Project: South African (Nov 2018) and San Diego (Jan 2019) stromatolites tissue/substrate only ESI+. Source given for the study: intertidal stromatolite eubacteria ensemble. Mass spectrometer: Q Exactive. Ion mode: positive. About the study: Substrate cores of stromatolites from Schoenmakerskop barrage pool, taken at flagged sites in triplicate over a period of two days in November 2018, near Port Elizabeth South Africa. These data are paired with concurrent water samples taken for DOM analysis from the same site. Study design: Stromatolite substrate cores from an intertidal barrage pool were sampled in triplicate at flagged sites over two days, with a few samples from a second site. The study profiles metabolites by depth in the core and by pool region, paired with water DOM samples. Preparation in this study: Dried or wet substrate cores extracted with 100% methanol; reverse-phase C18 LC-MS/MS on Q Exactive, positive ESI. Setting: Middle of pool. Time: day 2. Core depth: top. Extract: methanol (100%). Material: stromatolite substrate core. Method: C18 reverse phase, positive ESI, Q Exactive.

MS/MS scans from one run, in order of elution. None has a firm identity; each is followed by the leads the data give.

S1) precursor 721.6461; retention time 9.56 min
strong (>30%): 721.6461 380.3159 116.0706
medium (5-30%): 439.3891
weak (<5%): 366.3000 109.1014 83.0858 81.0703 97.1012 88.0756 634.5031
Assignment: By mass alone: 116.0706 C5H10NO2+, 109.1014 C8H13+, 83.0858 C6H11+, 81.0703 C6H9+. Ranked ion formulas (unconfirmed): C44H85N2O5+ 0.62. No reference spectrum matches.

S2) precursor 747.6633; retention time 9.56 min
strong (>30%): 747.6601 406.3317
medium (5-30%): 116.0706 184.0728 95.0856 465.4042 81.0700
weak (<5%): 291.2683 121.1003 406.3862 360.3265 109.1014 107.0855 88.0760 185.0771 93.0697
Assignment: By mass alone: 116.0706 C5H10NO2+, 109.1014 C8H13+, 107.0855 C8H11+, 95.0856 C7H11+, 81.0700 C6H9+. Ranked ion formulas (unconfirmed): C46H87N2O5+ 0.09. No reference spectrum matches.

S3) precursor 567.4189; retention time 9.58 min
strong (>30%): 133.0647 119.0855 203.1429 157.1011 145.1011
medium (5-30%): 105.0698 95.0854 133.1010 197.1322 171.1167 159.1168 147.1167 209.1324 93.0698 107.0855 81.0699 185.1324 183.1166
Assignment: Assigned ions: 133.0647 C9H9O+, 119.0855 C9H11+. [M+H]+ of C40H54O2; a weak lead is 4'-hydroxyechinenone, CC(C=CC=C(C)C=CC1=C(C)C(=O)CCC1(C)C)=CC=CC=C(C)C=CC=C(C)C=CC1=C(C)C(O)CCC1(C)C or something close to it. Likely class: Prenol lipids.
Candidates for C40H54O2 [M+H]+, with the chance of each: 3'-Hydroxyechinenone, CC(C=CC=C(C)C=CC1=C(C)CC(O)CC1(C)C)=CC=CC=C(C)C=CC=C(C)C=CC1=C(C)C(=O)CCC1(C)C 0.17 | 4'-hydroxyechinenone, CC(C=CC=C(C)C=CC1=C(C)C(=O)CCC1(C)C)=CC=CC=C(C)C=CC=C(C)C=CC1=C(C)C(O)CCC1(C)C 0.10 | CC(C=CC=C(C)C=CC1=C(C)C(=O)CCC1(C)C)=CC=CC=C(C)C=CC=C(C)C=CC1=C(C)CCC(O)C1(C)C 0.04 | none of these 0.69

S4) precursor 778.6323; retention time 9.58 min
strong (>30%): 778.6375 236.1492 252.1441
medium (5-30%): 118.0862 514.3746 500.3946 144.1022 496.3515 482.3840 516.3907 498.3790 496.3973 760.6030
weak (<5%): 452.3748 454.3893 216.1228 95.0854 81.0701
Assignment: By mass alone: 144.1022 C7H14NO2+, 118.0862 C5H12NO2+, 95.0854 C7H11+, 81.0701 C6H9+. No formula scored well. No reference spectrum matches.

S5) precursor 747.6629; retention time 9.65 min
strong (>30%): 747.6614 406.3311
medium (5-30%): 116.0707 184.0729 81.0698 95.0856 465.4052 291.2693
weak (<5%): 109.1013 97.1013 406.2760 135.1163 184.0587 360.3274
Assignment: By mass alone: 116.0707 C5H10NO2+, 109.1013 C8H13+, 97.1013 C7H13+, 95.0856 C7H11+, 81.0698 C6H9+. Ranked ion formulas (unconfirmed): C46H87N2O5+ 0.10. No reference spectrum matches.

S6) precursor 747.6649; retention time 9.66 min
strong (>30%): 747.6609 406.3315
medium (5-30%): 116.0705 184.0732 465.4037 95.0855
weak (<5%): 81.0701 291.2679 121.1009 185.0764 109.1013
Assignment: By mass alone: 121.1009 C9H13+, 116.0705 C5H10NO2+, 95.0855 C7H11+, 81.0701 C6H9+. No formula scored well. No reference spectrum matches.

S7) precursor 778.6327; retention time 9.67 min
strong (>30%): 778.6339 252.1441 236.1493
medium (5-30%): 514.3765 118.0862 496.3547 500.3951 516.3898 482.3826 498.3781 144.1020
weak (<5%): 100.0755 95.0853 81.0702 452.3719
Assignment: By mass alone: 144.1020 C7H14NO2+, 118.0862 C5H12NO2+, 100.0755 C5H10NO+, 95.0853 C7H11+, 81.0702 C6H9+. No formula scored well. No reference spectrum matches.

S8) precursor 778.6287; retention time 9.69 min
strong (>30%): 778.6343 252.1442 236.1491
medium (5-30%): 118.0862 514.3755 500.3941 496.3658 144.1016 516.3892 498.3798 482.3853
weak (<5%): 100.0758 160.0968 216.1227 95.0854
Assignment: By mass alone: 144.1016 C7H14NO2+, 118.0862 C5H12NO2+, 100.0758 C5H10NO+. No formula scored well. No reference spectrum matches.

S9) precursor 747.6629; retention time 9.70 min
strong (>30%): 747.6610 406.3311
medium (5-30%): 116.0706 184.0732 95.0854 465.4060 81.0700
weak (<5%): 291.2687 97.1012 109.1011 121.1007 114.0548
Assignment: By mass alone: 116.0706 C5H10NO2+, 109.1011 C8H13+, 97.1012 C7H13+, 95.0854 C7H11+, 81.0700 C6H9+. No formula scored well. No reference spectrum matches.

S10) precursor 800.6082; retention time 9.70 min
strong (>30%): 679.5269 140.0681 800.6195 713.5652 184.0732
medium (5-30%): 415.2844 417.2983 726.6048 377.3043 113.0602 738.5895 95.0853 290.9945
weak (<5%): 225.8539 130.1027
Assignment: By mass alone: 113.0602 C6H9O2+, 95.0853 C7H11+. No formula scored well. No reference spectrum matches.

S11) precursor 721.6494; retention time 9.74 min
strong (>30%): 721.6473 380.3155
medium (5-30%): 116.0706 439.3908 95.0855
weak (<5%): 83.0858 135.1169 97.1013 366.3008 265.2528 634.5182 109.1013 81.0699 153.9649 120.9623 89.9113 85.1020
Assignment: By mass alone: 135.1169 C10H15+, 116.0706 C5H10NO2+, 97.1013 C7H13+, 95.0855 C7H11+, 83.0858 C6H11+. No formula scored well. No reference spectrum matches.

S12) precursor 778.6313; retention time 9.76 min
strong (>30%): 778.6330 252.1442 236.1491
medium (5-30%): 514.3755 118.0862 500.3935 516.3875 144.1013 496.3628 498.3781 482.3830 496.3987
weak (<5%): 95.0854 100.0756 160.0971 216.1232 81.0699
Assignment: By mass alone: 160.0971 C7H14NO3+, 118.0862 C5H12NO2+, 100.0756 C5H10NO+, 95.0854 C7H11+. No formula scored well. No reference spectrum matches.

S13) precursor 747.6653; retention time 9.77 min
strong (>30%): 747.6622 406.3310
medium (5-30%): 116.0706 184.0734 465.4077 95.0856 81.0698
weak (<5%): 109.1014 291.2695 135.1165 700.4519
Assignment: By mass alone: 116.0706 C5H10NO2+, 109.1014 C8H13+, 95.0856 C7H11+, 81.0698 C6H9+. No formula scored well. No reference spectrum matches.

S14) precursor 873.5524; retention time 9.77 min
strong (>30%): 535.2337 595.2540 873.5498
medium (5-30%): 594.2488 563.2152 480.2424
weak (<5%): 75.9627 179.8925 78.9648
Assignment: Assigned ions: 595.2540 C34H35N4O6+, 535.2337 C32H31N4O4+. C54H73N4O6+; most likely C54H72N4O6 as [M+H]+. No structure assigned. Likely class: Tetrapyrroles and derivatives.
Candidates for C54H72N4O6 [M+H]+, with the chance of each: CCC1=C(C)c2cc3[nH]c(cc4nc(c5c6[nH]c(cc1n2)c(C)c6C(=O)C5C(=O)OC)C(CCC(=O)OCC=C(C)CCCC(C)CCCC(C)CCCC(C)C)C4C)c(C)c3C=O 0.30 | C=CC1=C(C)C2=NC1=CC1=NC(=CC3=C(C)C4=C(O)C(O)(C(=O)OC)C(=C5NC(=C2)CC5CCC(=O)OCC=C(C)CCCC(C)CCCC(C)CCCC(C)C)C4=N3)C(CC)=C1C 0.05 | none of these 0.65

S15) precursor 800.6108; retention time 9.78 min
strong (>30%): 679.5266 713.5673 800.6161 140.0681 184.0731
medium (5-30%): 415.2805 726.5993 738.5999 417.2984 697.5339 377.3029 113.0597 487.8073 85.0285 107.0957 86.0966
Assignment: By mass alone: 113.0597 C6H9O2+, 86.0966 C5H12N+, 85.0285 C4H5O2+. No formula scored well. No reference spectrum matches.

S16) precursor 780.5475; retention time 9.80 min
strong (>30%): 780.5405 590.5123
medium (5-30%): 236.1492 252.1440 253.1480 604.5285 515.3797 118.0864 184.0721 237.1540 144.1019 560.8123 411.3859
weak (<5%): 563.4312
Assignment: By mass alone: 144.1019 C7H14NO2+, 118.0864 C5H12NO2+. No formula scored well. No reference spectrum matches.

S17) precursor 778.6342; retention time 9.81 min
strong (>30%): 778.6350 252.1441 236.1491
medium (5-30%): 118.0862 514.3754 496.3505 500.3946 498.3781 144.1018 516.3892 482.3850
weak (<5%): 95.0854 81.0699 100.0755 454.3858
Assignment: By mass alone: 144.1018 C7H14NO2+, 118.0862 C5H12NO2+, 100.0755 C5H10NO+, 95.0854 C7H11+, 81.0699 C6H9+. No formula scored well. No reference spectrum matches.

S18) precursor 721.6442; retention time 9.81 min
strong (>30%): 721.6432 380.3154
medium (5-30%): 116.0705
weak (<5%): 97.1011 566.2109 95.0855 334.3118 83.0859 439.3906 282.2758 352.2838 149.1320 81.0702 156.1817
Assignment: By mass alone: 149.1320 C11H17+, 116.0705 C5H10NO2+, 97.1011 C7H13+, 95.0855 C7H11+, 83.0859 C6H11+. Ranked ion formulas (unconfirmed): C44H85N2O5+ 0.44. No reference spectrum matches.

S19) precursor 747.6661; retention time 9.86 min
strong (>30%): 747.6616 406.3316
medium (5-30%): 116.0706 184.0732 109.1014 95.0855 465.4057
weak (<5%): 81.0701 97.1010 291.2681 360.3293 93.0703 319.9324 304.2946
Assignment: By mass alone: 116.0706 C5H10NO2+, 109.1014 C8H13+, 97.1010 C7H13+, 95.0855 C7H11+, 81.0701 C6H9+. No formula scored well. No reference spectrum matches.

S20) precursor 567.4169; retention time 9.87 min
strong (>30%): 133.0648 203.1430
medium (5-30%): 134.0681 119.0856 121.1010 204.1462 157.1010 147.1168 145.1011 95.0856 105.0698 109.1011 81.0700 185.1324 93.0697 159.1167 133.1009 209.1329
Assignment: [M+H]+ of C40H54O2; a weak lead is 4'-hydroxyechinenone, CC(C=CC=C(C)C=CC1=C(C)C(=O)CCC1(C)C)=CC=CC=C(C)C=CC=C(C)C=CC1=C(C)C(O)CCC1(C)C or something close to it. Likely class: Prenol lipids.
Candidates for C40H54O2 [M+H]+, with the chance of each: 3'-Hydroxyechinenone, CC(C=CC=C(C)C=CC1=C(C)CC(O)CC1(C)C)=CC=CC=C(C)C=CC=C(C)C=CC1=C(C)C(=O)CCC1(C)C 0.17 | 4'-hydroxyechinenone, CC(C=CC=C(C)C=CC1=C(C)C(=O)CCC1(C)C)=CC=CC=C(C)C=CC=C(C)C=CC1=C(C)C(O)CCC1(C)C 0.10 | CC(C=CC=C(C)C=CC1=C(C)C(=O)CCC1(C)C)=CC=CC=C(C)C=CC=C(C)C=CC1=C(C)CCC(O)C1(C)C 0.04 | none of these 0.69

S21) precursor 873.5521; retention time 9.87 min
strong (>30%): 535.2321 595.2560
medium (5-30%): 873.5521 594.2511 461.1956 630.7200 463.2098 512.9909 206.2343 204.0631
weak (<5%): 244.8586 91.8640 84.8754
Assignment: Assigned ions: 595.2560 C34H35N4O6+, 535.2321 C32H31N4O4+. C54H73N4O6+; most likely C54H72N4O6 as [M+H]+. No structure assigned. Likely class: Tetrapyrroles and derivatives.
Candidates for C54H72N4O6 [M+H]+, with the chance of each: CCC1=C(C)c2cc3[nH]c(cc4nc(c5c6[nH]c(cc1n2)c(C)c6C(=O)C5C(=O)OC)C(CCC(=O)OCC=C(C)CCCC(C)CCCC(C)CCCC(C)C)C4C)c(C)c3C=O 0.30 | C=CC1=C(C)C2=NC1=CC1=NC(=CC3=C(C)C4=C(O)C(O)(C(=O)OC)C(=C5NC(=C2)CC5CCC(=O)OCC=C(C)CCCC(C)CCCC(C)CCCC(C)C)C4=N3)C(CC)=C1C 0.05 | none of these 0.65

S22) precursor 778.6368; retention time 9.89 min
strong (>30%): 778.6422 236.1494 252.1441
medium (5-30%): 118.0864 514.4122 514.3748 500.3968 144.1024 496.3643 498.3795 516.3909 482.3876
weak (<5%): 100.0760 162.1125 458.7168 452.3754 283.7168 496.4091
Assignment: By mass alone: 162.1125 C7H16NO3+, 144.1024 C7H14NO2+, 118.0864 C5H12NO2+, 100.0760 C5H10NO+. No formula scored well. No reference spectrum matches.

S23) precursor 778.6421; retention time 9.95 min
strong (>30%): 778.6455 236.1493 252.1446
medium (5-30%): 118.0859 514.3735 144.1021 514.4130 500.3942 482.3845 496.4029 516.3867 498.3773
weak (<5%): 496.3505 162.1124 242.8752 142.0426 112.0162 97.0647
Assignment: By mass alone: 162.1124 C7H16NO3+, 144.1021 C7H14NO2+, 118.0859 C5H12NO2+. No formula scored well. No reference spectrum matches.

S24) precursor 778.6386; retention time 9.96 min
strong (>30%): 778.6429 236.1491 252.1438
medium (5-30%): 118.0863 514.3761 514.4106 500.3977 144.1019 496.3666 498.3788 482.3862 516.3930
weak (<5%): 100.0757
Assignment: By mass alone: 144.1019 C7H14NO2+, 118.0863 C5H12NO2+, 100.0757 C5H10NO+. No formula scored well. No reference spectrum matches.

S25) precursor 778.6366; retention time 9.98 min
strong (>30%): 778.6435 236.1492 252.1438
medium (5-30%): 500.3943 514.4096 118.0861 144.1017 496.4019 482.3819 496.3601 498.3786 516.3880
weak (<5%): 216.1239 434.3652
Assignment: By mass alone: 144.1017 C7H14NO2+, 118.0861 C5H12NO2+. No formula scored well. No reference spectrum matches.
